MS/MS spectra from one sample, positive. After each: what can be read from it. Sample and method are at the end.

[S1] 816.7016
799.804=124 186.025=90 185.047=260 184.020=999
Best ion formula, uncertain: C47H96N2O6P+. The selected precursor is its M+1 isotope peak. Retention 1429 s.

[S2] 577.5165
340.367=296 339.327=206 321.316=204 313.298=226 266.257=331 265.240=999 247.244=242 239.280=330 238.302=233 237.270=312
The ion is C37H69O4+. This scan alone may not settle the call. Retention 1665 s.

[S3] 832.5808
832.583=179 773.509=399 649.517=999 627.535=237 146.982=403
Tentatively the lipid PC 38:4 (C46H84NO8P, [M+Na]+). Retention 1205 s.
Peak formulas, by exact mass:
146.982 = C2H5NaO4P+
627.535 = C41H71O4+
773.509 = C43H75NaO8P+ (C3H9N lost)
832.583 = precursor

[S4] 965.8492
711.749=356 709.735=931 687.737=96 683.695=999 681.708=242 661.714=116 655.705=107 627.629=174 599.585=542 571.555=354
The ion is C61H114NaO6+. This scan alone may not settle the call. Retention 1810 s.

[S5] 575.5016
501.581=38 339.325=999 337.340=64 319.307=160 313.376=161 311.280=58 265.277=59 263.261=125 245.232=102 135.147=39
Best ion formula, uncertain: C37H67O4+. Retention 1184 s.
Peak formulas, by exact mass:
339.325 = C22H43O2+

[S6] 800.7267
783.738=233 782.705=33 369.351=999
Likely the lipid CE 28:5 (C55H90O2, [M+NH4]+). Retention 1831 s.
Peak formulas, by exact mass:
369.351 = C27H45+

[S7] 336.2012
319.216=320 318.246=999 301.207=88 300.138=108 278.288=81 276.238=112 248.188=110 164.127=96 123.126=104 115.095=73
Best ion formula, uncertain: C15H30NO7+. This ion alone may not settle the call. Some main peaks are unassigned, so the spectrum may be mixed. Retention 298 s.

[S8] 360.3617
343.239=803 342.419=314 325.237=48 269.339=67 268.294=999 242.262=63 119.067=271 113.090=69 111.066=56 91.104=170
Best ion formula, uncertain: C25H46N+. Retention 588 s.

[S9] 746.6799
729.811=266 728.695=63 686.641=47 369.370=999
Best ion formula, uncertain: C51H88NO2+. This scan alone may not settle the call. Retention 1775 s.

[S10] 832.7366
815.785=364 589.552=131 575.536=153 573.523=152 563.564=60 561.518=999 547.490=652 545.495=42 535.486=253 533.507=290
Best ion formula, uncertain: C52H98NO6+. Some main peaks are unassigned, so the spectrum may be mixed. Retention 1618 s.

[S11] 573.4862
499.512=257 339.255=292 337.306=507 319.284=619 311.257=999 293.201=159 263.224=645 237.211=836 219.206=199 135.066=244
Best ion formula, uncertain: C37H65O4+. Retention 1482 s.

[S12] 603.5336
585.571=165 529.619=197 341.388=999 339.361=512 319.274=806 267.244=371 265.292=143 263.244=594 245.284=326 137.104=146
Best ion formula, uncertain: C39H71O4+. This scan alone may not settle the call. Retention 1293 s.

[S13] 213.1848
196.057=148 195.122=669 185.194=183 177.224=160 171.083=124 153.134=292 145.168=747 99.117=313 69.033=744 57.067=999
Low-mass fragments fit 99.117 C7H15+, 69.033 C4H5O+. Retention 649 s.

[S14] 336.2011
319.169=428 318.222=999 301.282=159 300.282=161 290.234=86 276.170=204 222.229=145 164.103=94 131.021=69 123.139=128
Best ion formula, uncertain: C15H30NO7+. This ion alone may not settle the call. Some main peaks are unassigned, so the spectrum may be mixed. Retention 662 s.

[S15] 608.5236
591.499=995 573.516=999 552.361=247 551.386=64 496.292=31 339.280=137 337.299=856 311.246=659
Best ion formula, uncertain: C37H70NO5+. Retention 1290 s.

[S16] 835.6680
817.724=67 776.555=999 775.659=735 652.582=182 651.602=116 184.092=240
Best ion formula, uncertain: C49H92N2O6P+. This scan alone may not settle the call. Some main peaks are unassigned, so the spectrum may be mixed. Retention 1316 s.

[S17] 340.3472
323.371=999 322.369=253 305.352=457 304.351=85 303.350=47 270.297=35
Best ion formula, uncertain: C22H44NO+. The selected precursor is its M+2 isotope peak. Retention 856 s.

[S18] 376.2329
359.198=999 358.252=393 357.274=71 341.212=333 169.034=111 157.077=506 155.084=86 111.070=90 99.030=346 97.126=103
Low-mass fragments fit 157.077 C10H9N2+. Retention 659 s.

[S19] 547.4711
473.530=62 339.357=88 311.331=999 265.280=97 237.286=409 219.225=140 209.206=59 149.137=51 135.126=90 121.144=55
Best ion formula, uncertain: C35H63O4+. Retention 1571 s.
Peak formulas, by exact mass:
311.331 = C21H43O+

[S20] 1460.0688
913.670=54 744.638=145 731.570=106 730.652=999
Best ion formula, uncertain: C80H153N2O16P2+. This ion alone may not settle the call. Some main peaks are unassigned, so the spectrum may be mixed. Retention 1027 s.

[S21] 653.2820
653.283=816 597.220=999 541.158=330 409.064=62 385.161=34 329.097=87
Losses from the precursor: C4H8 to 597.220. Ranked ion formulas (unconfirmed): C36H40F3N2O6+ (score 0.38, explains 96%). Retention 593 s.

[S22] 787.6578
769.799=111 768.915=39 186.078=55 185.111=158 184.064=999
Likely the lipid SM 40:2;O2 (C45H89N2O6P, [M+H]+). The selected precursor is its M+2 isotope peak. Retention 1330 s.

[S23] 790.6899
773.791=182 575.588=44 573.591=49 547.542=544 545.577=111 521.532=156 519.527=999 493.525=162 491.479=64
The ion is C49H92NO6+. This scan alone may not settle the call. Retention 1575 s.

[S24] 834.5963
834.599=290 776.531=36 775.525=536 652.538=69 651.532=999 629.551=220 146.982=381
Best ion formula, uncertain: C46H86NNaO8P+. Likely class: Glycerophospholipids. Retention 1299 s.
Peak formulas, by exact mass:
146.982 = C2H5NaO4P+
629.551 = C41H73O4+
775.525 = C43H77NaO8P+ (C3H9N lost)
834.599 = precursor

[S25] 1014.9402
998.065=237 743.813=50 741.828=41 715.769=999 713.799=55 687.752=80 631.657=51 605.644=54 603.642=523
Ion C65H124NO6+, likely [M+NH4]+ of C65H120O6; structure open. Likely class: Glycerolipids. Retention 1858 s.
Peak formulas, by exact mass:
603.642 = C42H83O+
715.769 = C50H99O+

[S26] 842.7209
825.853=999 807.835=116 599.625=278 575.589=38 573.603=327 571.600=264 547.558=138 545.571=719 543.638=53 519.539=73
Best ion formula, uncertain: C53H96NO6+. Retention 1581 s.

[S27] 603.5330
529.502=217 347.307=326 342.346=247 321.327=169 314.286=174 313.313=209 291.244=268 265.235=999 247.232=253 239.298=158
Best ion formula, uncertain: C39H71O4+. Retention 1038 s.

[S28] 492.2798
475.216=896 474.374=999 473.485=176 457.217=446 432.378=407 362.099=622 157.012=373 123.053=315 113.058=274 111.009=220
Not annotated. Retention 26 s.

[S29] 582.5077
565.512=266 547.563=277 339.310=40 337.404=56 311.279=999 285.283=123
The ion is C35H68NO5+. This scan alone may not settle the call. Some main peaks are unassigned, so the spectrum may be mixed. Retention 1267 s.

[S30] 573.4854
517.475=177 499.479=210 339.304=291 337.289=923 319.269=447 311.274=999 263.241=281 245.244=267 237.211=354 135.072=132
Best ion formula, uncertain: C37H65O4+. Some main peaks are unassigned, so the spectrum may be mixed. Retention 1613 s.

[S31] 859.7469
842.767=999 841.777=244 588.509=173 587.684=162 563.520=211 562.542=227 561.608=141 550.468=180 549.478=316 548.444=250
Best ion formula, uncertain: C53H99N2O6+. This ion alone may not settle the call. Retention 1609 s.

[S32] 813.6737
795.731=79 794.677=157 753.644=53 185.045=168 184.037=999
Tentatively the lipid SM 42:3;O2 (C47H91N2O6P, [M+H]+). The selected precursor is its M+2 isotope peak. Retention 1361 s.

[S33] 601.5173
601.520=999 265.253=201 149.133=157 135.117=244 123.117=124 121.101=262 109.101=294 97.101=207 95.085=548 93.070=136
Ion C39H69O4+, likely [M+H-H2O]+ of C39H70O5; structure open. Retention 1199 s.
Peak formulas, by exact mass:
93.070 = C7H9+
95.085 = C7H11+
97.101 = C7H13+
109.101 = C8H13+
121.101 = C9H13+
123.117 = C9H15+
135.117 = C10H15+
149.133 = C11H17+
265.253 = C18H33O+
601.520 = precursor

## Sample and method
Organism or sample type: Homo sapiens
Instrument: LTQ Orbitrap Velos
Preparation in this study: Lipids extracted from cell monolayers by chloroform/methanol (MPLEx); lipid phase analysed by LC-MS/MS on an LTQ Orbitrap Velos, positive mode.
Sample: extract: chloroform/methanol lipid phase (MPLEx); method: lipidomics LC-MS/MS positive mode, LTQ Orbitrap Velos; time: 72 h; material: hepatocarcinoma cell line cells; treatment: mock infection (no virus)
Title: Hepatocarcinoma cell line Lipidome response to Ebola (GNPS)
Keywords: omics, lipidomics, Ebola
Accession: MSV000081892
